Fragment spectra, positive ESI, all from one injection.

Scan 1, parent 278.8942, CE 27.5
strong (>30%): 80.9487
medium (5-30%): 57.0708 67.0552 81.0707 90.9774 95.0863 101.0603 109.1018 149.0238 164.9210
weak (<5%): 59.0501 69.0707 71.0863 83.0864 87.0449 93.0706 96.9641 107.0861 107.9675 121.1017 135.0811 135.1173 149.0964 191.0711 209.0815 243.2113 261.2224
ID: Small ions: 67.0552 C5H7+. The spectrum may be mixed. RT 1.6 min.

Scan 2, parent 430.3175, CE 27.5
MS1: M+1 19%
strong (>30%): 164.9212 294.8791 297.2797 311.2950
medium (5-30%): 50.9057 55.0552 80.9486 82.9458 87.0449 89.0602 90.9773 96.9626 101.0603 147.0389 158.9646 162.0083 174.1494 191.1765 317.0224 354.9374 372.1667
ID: Small ions: 101.0603 C5H9O2+, 89.0602 C4H9O2+, 87.0449 C4H7O2+. RT 3.0 min.

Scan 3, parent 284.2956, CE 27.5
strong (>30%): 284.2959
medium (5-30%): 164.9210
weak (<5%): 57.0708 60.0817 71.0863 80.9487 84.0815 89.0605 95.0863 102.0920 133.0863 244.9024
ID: The ion is C18H38NO+. This scan alone may not settle the call. The spectrum may be mixed. RT 3.7 min.

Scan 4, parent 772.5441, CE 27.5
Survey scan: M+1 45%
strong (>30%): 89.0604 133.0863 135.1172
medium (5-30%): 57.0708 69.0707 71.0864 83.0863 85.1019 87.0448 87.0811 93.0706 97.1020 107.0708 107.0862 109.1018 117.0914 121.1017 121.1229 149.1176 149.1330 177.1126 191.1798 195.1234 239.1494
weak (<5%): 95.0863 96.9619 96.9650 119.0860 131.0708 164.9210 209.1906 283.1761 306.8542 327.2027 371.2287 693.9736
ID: Best ion formula, uncertain: C38H78NO14+. This spectrum alone may not be enough to confirm it. Estimated probability 0.77. RT 5.3 min.

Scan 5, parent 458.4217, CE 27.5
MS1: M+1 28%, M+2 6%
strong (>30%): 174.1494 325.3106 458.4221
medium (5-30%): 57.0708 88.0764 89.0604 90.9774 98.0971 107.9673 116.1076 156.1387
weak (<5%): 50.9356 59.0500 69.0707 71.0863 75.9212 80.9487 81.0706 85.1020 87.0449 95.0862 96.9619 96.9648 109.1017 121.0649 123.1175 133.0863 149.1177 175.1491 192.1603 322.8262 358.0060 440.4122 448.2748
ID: C27H56NO4+; most likely C27H55NO4 as [M+H]+. No structure assigned. Class: Fatty Acyls. Estimated probability 0.90. RT 5.7 min.
Structure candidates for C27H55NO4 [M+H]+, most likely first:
- CCCCCCCCCCCCCCCCCC(=O)OC(C)CN(CC(C)O)CC(C)O (in silico) 10%
- none of these 90%

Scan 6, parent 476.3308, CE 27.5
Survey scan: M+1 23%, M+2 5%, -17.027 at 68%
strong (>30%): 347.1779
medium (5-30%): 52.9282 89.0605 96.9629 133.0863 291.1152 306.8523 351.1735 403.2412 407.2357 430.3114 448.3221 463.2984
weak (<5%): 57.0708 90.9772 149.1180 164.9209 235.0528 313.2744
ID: Tentatively bis(2,4-ditert-butylphenyl) hydrogen phosphite, CC(C)(C)c1ccc(OP(O)Oc2ccc(C(C)(C)C)cc2C(C)(C)C)c(C(C)(C)C)c1 (C28H43O3P, [M+NH4]+). Class: Benzene and substituted derivatives. Estimated probability 0.54. RT 6.3 min.
Structure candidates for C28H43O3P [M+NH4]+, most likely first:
- bis(2,4-ditert-butylphenyl) hydrogen phosphite, CC(C)(C)c1ccc(OP(O)Oc2ccc(C(C)(C)C)cc2C(C)(C)C)c(C(C)(C)C)c1 54%
- none of these 46%

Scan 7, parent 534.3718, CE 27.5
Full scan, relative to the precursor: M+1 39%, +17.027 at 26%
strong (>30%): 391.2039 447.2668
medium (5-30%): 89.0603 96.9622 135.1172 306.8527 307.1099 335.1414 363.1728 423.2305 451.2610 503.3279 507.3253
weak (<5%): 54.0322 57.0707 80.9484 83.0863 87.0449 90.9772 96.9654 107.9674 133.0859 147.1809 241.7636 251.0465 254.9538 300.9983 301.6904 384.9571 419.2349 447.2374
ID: Small ions: 89.0603 C4H9O2+. RT 6.5 min.

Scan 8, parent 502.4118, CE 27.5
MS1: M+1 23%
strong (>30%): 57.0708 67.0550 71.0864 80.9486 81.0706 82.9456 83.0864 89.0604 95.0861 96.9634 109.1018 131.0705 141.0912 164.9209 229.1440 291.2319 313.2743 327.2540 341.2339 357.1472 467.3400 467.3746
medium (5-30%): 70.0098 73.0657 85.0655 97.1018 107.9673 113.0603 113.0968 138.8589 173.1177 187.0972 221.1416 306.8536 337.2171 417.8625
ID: Best ion formula, uncertain: C28H56NO6+. Class: Glycerolipids. Estimated probability 0.89. RT 6.9 min.

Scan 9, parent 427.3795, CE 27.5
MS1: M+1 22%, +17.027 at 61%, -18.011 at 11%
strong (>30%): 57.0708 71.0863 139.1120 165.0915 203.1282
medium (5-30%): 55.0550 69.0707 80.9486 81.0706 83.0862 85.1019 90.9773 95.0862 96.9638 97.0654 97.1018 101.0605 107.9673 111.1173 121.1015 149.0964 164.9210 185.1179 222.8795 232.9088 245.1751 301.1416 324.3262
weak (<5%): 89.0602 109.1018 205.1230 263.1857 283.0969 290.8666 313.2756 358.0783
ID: Best ion formula, uncertain: C26H51O4+. Class: Fatty Acyls. Estimated probability 0.84. RT 7.6 min.
Structure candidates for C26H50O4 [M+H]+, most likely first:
- Dioctyl sebacate, CCCCCCCCOC(=O)CCCCCCCCC(=O)OCCCCCCCC 35%
- none of these 65%

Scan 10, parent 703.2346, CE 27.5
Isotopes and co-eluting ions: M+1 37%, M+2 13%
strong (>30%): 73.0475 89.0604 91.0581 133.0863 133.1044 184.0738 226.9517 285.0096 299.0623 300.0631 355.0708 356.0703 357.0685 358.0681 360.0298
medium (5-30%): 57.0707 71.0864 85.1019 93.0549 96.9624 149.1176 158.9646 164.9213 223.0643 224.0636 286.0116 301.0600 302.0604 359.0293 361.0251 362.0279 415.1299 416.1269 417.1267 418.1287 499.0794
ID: Small ions: 133.0863 C6H13O3+, 93.0549 C3H9O3+, 89.0604 C4H9O2+, 85.1019 C6H13+, 71.0864 C5H11+, 57.0707 C4H9+. Possible markers: 133.0863 (polyethylene glycol unit), 89.0604 (polyethylene glycol unit). RT 9.4 min.

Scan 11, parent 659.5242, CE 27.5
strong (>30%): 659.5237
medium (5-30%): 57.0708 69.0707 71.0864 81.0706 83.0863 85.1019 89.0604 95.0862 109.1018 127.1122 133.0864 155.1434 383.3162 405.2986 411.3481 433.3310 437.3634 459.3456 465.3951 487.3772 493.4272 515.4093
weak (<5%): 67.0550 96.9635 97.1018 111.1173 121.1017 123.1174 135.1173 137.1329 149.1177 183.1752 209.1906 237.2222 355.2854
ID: C39H72NaO6+; most likely C39H72O6 as [M+Na]+. No structure assigned. Class: Glycerolipids. Estimated probability 0.89. The spectrum may be mixed. RT 13.5 min.

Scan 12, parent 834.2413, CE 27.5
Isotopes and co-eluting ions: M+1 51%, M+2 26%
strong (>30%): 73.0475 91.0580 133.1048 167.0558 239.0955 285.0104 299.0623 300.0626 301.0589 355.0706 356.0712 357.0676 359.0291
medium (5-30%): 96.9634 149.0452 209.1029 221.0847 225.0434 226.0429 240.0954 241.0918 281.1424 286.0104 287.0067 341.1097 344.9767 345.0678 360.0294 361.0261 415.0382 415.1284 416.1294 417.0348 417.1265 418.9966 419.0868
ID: Small ions: 149.0452 C5H9O5+. RT 14.1 min.

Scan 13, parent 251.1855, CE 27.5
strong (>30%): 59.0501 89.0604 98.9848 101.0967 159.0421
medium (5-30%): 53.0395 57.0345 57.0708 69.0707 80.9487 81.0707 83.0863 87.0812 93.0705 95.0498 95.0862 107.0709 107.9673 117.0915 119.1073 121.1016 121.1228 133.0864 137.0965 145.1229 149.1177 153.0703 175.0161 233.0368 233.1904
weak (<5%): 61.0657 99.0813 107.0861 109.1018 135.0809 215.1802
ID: C12H27O5+; most likely C12H26O5 as [M+H]+. No structure assigned. Estimated probability 0.96. The spectrum may be mixed. RT 14.2 min.

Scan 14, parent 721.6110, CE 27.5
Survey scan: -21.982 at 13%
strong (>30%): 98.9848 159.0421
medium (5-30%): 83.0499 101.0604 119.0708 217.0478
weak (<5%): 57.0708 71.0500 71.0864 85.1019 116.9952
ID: Small ions: 119.0708 C5H11O3+, 101.0604 C5H9O2+, 83.0499 C5H7O+. Tentative formulas, best first: C46H82NaO4+ (91% of fragment height). RT 16.1 min.

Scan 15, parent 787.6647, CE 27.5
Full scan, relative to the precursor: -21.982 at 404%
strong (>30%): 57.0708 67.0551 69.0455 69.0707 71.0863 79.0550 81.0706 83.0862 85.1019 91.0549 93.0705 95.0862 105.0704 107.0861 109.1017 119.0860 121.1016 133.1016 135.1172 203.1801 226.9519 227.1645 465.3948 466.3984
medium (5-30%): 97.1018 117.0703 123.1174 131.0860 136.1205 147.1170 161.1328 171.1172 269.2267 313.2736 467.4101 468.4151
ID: Best ion formula, uncertain: C49H88NO6+. RT 16.3 min.

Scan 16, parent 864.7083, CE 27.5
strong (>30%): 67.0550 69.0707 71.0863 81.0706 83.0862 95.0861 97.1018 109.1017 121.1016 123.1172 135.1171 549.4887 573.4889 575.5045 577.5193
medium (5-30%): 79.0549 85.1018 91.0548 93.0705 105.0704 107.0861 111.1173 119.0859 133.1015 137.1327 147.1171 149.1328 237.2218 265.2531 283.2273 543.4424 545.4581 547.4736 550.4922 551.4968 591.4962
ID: Best ion formula, uncertain: C55H94NO6+. The spectrum may be mixed. RT 16.3 min.

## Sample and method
Species: Homo sapiens
MS platform: Thermo Q Exactive Orbitrap
Clinical group: healthy
Extract: hexane phase (neutral lipids)
Material: adipose tissue
Run details: extraction phase: HEX; sample source: Gluteal WAT; chromatography: Reversed phase; Thermo Accucore C18 (150 x 2.1mm,2.6um)
Data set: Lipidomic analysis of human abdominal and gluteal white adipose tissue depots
